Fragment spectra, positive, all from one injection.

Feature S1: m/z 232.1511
96.054:9[C4H6N3+] 100.111:5[C6H14N+] 106.038:5[C5H4N3+] 106.063:2 108.054:2 120.044:3 120.079:2 122.059:3 123.066:17[C5H7N4+] 128.069:3 134.059:4 137.047:6 137.082:6[C6H9N4+] 147.066:11[C7H7N4+] 148.065:2 149.070:7 152.069:6 164.093:100[C7H10N5+] 165.096:9
-> C12H18N5+; most likely C12H17N5 as [M+H]+. No structure assigned. Retention time: 4.0 min.

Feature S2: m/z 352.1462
114.090:11[C6H12NO+] 120.080:13[C8H10N+] 128.106:15[C7H14NO+] 132.102:15[C6H14NO2+] 133.105:9 147.091:100[C9H11N2+] 148.095:10 159.092:81[C10H11N2+] 160.097:11 173.071:54[C10H9N2O+] 173.107:89[C11H13N2+] 174.111:15 175.087:20[C10H11N2O+] 185.107:17[C12H13N2+] 186.114:8 189.102:9[C11H13N2O+] 197.107:8[C13H13N2+] 201.066:34[C11H9N2O2+] 203.118:11[C12H15N2O+] 218.093:26 219.077:12[C11H11N2O3+] 245.128:9[C14H17N2O2+] 263.139:17[C14H19N2O3+] 291.134:17[C15H19N2O4+] 317.113:18[C16H17N2O5+] 334.140:9[C16H20N3O5+] 335.124:18[C16H19N2O6+] 352.150:41[precursor]
-> Tentatively Cc1cc2nc(C(N)=O)c(=O)n(CC(O)C(O)C(O)CO)c2cc1C (C16H21N3O6, [M+H]+). Retention time: 4.1 min.
Structure candidates for C16H21N3O6 [M+H]+, most likely first: Cc1cc2nc(C(N)=O)c(=O)n(CC(O)C(O)C(O)CO)c2cc1C 0.60 | Cc1ccc2nc(C(N)=O)c(=O)n(CC(O)C(O)C(O)CO)c2c1C 0.08 | something else 0.32

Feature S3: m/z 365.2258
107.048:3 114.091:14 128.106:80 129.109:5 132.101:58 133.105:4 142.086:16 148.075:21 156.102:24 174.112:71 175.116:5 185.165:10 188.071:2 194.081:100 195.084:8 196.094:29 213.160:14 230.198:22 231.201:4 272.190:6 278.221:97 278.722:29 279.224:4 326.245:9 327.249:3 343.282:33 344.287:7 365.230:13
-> Candidate ion formulas, none certain: C16H33N2O7+ (score 0.18, explains 79%). Retention time: 4.2 min.

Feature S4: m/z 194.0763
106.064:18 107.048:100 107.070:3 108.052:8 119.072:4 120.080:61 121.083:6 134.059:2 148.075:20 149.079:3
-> Candidate ion formulas, none certain: C8H11F3NO+ (score 0.96, explains 50%). Retention time: 4.2 min.

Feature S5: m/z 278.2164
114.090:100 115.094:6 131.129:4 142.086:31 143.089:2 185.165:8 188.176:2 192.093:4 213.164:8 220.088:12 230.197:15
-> No confident match or formula. Retention time: 4.3 min.

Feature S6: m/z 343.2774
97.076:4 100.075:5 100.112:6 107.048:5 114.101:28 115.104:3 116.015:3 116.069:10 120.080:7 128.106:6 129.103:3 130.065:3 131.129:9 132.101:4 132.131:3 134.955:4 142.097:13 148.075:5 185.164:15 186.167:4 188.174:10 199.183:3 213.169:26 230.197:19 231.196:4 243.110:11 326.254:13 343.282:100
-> Mass differences fit NH3 to 326.254. Low-mass fragments fit 131.129 C5H15N4+, 116.069 C5H10NO2+, 100.112 C6H14N+. Candidate ion formulas, none certain: C16H35N6O2+ (score 0.25, explains 88%). Retention time: 4.3 min.

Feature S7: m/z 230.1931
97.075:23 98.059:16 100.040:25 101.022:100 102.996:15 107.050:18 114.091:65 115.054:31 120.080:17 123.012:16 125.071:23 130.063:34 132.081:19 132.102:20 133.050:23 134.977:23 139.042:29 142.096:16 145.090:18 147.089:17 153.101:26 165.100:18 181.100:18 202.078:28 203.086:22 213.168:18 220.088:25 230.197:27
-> Mass differences fit NH3 to 213.168. Retention time: 4.3 min.

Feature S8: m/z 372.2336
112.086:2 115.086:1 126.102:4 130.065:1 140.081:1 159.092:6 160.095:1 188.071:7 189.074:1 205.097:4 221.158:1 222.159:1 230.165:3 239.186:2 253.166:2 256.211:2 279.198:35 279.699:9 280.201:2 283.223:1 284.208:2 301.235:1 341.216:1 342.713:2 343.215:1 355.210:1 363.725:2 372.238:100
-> Unassigned. Retention time: 4.3 min.

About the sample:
Source: Photorhabdus or Xenorhabdus
Instrument: impact
Preparation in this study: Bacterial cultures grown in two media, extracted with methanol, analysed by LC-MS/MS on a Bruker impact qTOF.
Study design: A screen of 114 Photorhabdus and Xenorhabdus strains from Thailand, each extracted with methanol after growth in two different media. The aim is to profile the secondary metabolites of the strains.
Method: Bruker impact qTOF LC-MS/MS
Material: bacterial culture extract
Extract: methanol
Study: PhotoXeno Thai screen
